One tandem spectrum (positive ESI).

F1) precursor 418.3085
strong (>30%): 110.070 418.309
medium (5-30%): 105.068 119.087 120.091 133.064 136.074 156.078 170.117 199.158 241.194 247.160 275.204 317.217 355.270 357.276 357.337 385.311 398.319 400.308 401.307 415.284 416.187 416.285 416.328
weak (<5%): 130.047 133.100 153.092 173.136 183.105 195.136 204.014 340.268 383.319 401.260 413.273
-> Ion formula probably C24H40N3O3+. tR 415 s.

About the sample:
Organism: Mus musculus
Acquired on: maXis
Extract: ethanol-water (9:1)
Treatment: high-fat diet
Time: 11 months
Genotype: Iga knockout
Antibiotics: none
Material: feces
Strain: C57Bl/6
Health: obese no IgA
Method: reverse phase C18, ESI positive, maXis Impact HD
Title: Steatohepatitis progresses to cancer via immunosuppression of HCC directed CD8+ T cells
